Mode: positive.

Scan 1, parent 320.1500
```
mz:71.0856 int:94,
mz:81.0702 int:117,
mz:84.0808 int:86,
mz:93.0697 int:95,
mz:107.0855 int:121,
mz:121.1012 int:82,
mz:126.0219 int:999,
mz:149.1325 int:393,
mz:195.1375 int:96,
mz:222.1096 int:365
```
Low-mass fragments fit 149.1325 C11H17+, 121.1012 C9H13+, 107.0855 C8H11+, 93.0697 C7H9+, 84.0808 C5H10N+, 81.0702 C6H9+, 71.0856 C5H11+. RT = 182 s

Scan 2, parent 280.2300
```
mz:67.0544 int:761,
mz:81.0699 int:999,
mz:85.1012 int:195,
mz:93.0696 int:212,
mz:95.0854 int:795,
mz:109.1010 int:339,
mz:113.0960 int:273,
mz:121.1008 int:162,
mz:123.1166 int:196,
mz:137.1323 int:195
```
Low-mass fragments fit 67.0544 C5H7+. RT = 268 s

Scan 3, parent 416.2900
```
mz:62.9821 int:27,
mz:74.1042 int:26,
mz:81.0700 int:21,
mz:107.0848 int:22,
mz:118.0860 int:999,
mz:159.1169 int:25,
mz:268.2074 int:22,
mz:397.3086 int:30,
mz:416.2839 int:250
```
Tentative composition C24H38N3O3+. This scan alone may not settle the call. Estimated probability 0.67. RT = 314 s.
Peaks: 118.0860: C5H12NO2+
Structure candidates for C24H37N3O3 [M+H]+, most likely first: CC(=O)OC1CCC2(C)C(=CCC3C2CCC2(C)C(C(C)=NNC(N)=O)CCC32)C1: 0.16; COC1CC2C(CCC3(C)C(C(=O)Cn4ccnn4)CCC23)C2CCC(C)(O)CC12: 0.08; COC1CC2(C)C(C(=O)Cn3ccnn3)CCC2C2CCC3CC(O)CCC3(C)C12: 0.04; COC1CC2(C)C(CCC3C2CCC2(C)C(C(=O)Cn4ccnn4)CCC32)CC1O: 0.04; not listed: 0.68

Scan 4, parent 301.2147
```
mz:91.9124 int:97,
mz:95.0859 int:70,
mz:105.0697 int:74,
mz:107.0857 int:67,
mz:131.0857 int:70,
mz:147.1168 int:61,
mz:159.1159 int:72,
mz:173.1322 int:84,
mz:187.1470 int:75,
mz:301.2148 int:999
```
Composition C20H29O2+; not identified further. Class: Fatty Acyls. Estimated probability 0.99. RT = 347 s.
Peaks: 95.0859: C7H11+; 105.0697: C8H9+; 107.0857: C8H11+; 131.0857: C10H11+; 147.1168: C11H15+; 159.1159: C12H15+; 173.1322: C13H17+; 187.1470: C14H19+; 301.2148: C20H29O2+ precursor
Structure candidates for C20H28O2 [M+H]+, most likely first: Etynodiol, C#CC1(O)CCC2C3CCC4=CC(O)CCC4C3CCC21C: 0.30; not listed: 0.70

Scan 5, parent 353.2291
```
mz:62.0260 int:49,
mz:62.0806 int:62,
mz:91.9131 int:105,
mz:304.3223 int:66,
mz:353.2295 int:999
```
Tentative composition C18H34NaO5+. Another ion of the same compound would help confirm this. RT = 364 s

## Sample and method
Organism or sample type: Mus musculus
Mass spectrometer: Q Exactive
Study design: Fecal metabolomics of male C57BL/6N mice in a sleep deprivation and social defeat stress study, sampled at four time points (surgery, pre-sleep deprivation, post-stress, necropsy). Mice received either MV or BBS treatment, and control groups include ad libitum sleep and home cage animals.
Latitude and longitude as deposited: 42.06 N, 87.67 W
Strain: C57BL/6N
Sleep: ad libitum
Material: stool
Treatment: MV
Method: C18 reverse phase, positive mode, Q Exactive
Extract: methanol-water (1:1)
Time: pre sleep deprivation
Study: ONR Primary - Stool
Keywords: sleep, GNPS, ONR, Stool, Metabolomics
Accession: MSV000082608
